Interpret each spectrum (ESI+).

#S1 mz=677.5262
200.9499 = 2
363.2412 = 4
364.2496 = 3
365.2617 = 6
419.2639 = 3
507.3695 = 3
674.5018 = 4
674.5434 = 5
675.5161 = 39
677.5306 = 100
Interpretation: Ion formula probably C39H74NaO7+. Another ion of the same compound would help confirm this. Eluted at 9.3 min.

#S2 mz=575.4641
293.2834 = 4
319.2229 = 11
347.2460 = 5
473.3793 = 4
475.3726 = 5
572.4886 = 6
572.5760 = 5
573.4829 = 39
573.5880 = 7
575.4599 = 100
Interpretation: Ion formula probably C36H63O5+. This scan alone may not settle the call. Eluted at 9.3 min.

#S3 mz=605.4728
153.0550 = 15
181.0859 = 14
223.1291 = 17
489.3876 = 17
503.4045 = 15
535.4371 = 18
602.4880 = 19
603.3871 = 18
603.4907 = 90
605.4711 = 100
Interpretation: Ion formula probably C35H66NaO6+. Another ion of the same compound would help confirm this. Eluted at 9.4 min.

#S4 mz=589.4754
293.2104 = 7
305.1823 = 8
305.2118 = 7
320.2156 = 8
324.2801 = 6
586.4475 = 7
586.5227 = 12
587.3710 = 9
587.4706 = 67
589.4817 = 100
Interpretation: Ion formula C35H66NaO5+; adduct and structure open. This scan alone may not settle the call. Eluted at 9.5 min.

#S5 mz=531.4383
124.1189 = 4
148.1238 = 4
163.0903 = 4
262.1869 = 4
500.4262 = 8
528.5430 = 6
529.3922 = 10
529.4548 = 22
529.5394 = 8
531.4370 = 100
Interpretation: Ion formula C32H60NaO4+; adduct and structure open. This scan alone may not settle the call. Eluted at 9.5 min.

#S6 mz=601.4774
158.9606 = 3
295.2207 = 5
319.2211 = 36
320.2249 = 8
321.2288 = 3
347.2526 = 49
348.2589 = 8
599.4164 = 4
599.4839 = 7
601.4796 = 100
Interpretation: Formula candidates: C33H65N2O7+ (score 0.13, explains 67%). Eluted at 9.5 min.

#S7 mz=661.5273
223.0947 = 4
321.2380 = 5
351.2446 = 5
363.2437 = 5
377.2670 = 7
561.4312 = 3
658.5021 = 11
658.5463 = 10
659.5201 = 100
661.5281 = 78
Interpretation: Ion formula probably C39H72NaO6+. What was isolated is the M+2 isotope of that ion. Eluted at 9.5 min.

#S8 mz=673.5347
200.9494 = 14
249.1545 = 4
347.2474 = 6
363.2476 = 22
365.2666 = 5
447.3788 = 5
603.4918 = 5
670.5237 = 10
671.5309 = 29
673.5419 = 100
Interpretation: Ion formula probably C40H74NaO6+. This scan alone may not settle the call. Eluted at 9.7 min.

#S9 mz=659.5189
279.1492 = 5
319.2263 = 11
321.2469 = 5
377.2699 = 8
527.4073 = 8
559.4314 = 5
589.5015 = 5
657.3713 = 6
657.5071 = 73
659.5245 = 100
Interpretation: Ion formula probably C39H72NaO6+. This scan alone may not settle the call. Eluted at 9.7 min.

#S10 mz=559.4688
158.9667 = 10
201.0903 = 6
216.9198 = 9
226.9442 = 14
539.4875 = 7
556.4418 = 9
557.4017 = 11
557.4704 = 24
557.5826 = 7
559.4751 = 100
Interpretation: Ion formula probably C36H63O4+. This scan alone may not settle the call. Eluted at 9.7 min.

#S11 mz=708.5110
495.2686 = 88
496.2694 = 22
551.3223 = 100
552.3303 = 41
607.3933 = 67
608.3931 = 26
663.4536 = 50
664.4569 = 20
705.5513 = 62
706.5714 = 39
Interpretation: Mass differences fit C2H7N to 663.4536. Formula candidates: C37H75NO9P+ (score 0.11, explains 66%). Eluted at 9.8 min.

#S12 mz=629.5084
333.1702 = 2
333.2076 = 3
347.2537 = 81 [C20H36NaO3+]
348.2569 = 12
361.2376 = 8 [C20H34NaO4+]
563.4624 = 5
626.6361 = 2
627.4500 = 3
627.5233 = 6
629.5115 = 100 [C38H70NaO5+ precursor]
Interpretation: Ion formula probably C38H70NaO5+. This scan alone may not settle the call. Eluted at 9.9 min.

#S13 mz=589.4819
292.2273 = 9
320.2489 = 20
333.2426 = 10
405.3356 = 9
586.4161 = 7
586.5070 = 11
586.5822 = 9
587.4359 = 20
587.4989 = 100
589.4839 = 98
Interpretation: Ion formula probably C35H66NaO5+. This scan alone may not settle the call. Eluted at 10.0 min.

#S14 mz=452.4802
130.1214 = 1 [C7H16NO+]
200.2039 = 2
228.2303 = 16 [C14H30NO+]
229.2350 = 3
242.2865 = 1
256.2618 = 6 [C16H34NO+ loss of C14H28]
257.2710 = 1
326.3029 = 2
326.3249 = 2
452.4799 = 100 [C30H62NO+ precursor]
Interpretation: [M+H]+ of C30H61NO; a weak lead is N-hexadecyltetradecanamide, CCCCCCCCCCCCCCCCNC(=O)CCCCCCCCCCCCC or something close to it. Eluted at 10.0 min.
Possible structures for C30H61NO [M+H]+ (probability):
  N-hexadecyltetradecanamide, CCCCCCCCCCCCCCCCNC(=O)CCCCCCCCCCCCC, p=40%
  N-tetradecylhexadecanamide, CCCCCCCCCCCCCCCC(=O)NCCCCCCCCCCCCCC, p=19%
  N-octadecyldodecanamide, CCCCCCCCCCCCCCCCCCNC(=O)CCCCCCCCCCC, p=7%
  something else, p=34%

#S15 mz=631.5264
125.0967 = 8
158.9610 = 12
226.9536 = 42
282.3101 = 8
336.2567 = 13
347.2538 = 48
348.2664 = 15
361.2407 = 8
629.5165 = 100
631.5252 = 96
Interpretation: Ion formula probably C40H71O5+. Eluted at 10.1 min.

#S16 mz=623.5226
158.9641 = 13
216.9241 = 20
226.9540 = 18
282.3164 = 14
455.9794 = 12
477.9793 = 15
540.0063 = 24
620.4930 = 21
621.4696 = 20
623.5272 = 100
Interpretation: Reads as inorganic or metal-containing ion. This scan alone may not settle the call. Eluted at 10.1 min.

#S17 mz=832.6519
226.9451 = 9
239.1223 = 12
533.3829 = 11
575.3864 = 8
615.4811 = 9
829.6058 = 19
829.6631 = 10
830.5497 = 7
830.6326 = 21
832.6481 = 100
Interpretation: Reads as siloxane background ion. This scan alone may not settle the call. Eluted at 10.2 min.

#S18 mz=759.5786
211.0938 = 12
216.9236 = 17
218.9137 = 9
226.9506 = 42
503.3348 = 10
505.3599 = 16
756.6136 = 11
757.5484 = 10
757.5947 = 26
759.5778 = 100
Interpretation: Ion formula probably C42H81NO8P+. What was isolated is the M+1 isotope of that ion. Eluted at 10.2 min.

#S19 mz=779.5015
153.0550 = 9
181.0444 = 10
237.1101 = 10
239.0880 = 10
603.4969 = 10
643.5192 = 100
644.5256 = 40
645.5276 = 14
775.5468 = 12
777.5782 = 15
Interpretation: Ion formula probably C42H77KO8P+. Another ion of the same compound would help confirm this. Eluted at 10.3 min.

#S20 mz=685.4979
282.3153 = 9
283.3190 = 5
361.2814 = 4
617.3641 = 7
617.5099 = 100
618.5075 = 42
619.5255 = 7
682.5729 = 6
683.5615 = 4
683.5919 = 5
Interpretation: Reads as siloxane background ion. This scan alone may not settle the call. Eluted at 10.4 min.

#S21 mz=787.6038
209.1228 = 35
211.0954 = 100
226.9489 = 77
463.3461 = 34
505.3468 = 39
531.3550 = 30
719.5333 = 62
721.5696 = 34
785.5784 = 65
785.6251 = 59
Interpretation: Ion formula probably C44H85NO8P+. What was isolated is the M+1 isotope of that ion. Eluted at 10.6 min.

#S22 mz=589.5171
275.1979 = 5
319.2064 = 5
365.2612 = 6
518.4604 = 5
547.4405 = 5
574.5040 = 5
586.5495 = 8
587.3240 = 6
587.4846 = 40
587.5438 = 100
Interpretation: Reads as inorganic or metal-containing ion. This scan alone may not settle the call. Eluted at 10.6 min.

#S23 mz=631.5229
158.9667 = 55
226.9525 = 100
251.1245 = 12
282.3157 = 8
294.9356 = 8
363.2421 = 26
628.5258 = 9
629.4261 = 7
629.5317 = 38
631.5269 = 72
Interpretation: Reads as inorganic or metal-containing ion. This scan alone may not settle the call. Eluted at 10.6 min.

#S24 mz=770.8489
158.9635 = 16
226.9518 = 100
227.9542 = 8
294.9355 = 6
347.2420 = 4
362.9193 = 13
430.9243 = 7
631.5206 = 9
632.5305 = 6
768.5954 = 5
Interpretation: Likely salt cluster ion: C11H7O18F6Na10+. Eluted at 10.7 min.

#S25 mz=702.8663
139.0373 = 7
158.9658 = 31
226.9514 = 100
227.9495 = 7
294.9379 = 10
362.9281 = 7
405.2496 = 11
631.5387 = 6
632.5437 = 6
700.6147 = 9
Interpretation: Likely salt cluster ion: C10O10F15Na6+. Eluted at 10.7 min.

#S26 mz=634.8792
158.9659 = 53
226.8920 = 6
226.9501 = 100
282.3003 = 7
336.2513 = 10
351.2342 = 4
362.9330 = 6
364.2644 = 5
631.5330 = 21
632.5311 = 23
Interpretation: Reads as inorganic or metal-containing ion. Eluted at 10.7 min.

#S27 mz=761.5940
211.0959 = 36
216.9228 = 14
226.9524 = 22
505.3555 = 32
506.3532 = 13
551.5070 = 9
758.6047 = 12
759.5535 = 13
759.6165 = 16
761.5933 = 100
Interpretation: Ion formula probably C42H83NO8P+. What was isolated is the M+1 isotope of that ion. Eluted at 10.7 min.

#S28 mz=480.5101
102.0915 = 1 [C5H12NO+]
172.1650 = 1
228.2323 = 6 [C14H30NO+]
229.2294 = 1
242.2802 = 2
256.2646 = 15 [C16H34NO+]
257.2586 = 2
284.2805 = 2
326.3349 = 1
480.5118 = 100 [C32H66NO+ precursor]
Interpretation: [M+H]+ of C32H65NO; a weak lead is N-hexadecylhexadecanamide, CCCCCCCCCCCCCCCCNC(=O)CCCCCCCCCCCCCCC or something close to it. Eluted at 10.7 min.
Possible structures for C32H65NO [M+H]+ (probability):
  N-hexadecylhexadecanamide, CCCCCCCCCCCCCCCCNC(=O)CCCCCCCCCCCCCCC, p=57%
  something else, p=43%

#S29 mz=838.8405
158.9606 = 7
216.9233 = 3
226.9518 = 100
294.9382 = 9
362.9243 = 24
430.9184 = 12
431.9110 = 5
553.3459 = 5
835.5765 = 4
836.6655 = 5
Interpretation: Likely salt cluster ion: C12H8O20F6Na11+. Eluted at 10.8 min.

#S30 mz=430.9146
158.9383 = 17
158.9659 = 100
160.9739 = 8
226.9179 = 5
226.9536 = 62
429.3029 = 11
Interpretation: Likely salt cluster ion: C6O6F9Na4+. Eluted at 10.8 min.

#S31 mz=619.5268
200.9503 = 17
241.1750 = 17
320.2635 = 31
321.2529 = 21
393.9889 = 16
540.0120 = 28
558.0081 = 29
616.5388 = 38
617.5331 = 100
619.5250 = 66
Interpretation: Ion formula probably C39H71O5+. Another ion of the same compound would help confirm this. Some main peaks are unassigned, so the spectrum may be mixed. Eluted at 10.8 min.

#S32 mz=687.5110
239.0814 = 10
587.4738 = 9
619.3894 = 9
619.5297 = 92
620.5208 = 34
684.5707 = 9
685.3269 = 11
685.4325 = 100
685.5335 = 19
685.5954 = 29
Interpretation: Reads as inorganic or metal-containing ion. This scan alone may not settle the call. Eluted at 10.9 min.

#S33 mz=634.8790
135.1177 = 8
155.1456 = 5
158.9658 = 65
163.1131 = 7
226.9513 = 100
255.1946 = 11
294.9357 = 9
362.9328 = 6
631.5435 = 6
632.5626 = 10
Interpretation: Reads as inorganic or metal-containing ion. Eluted at 11.2 min.

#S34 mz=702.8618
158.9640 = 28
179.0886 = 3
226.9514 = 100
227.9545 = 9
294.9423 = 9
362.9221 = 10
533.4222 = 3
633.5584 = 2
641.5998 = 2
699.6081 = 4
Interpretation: Likely salt cluster ion: C10O10F15Na6+. Eluted at 11.2 min.

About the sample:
Source given for the study: animalia
Mass spectrometer: maXis
Preparation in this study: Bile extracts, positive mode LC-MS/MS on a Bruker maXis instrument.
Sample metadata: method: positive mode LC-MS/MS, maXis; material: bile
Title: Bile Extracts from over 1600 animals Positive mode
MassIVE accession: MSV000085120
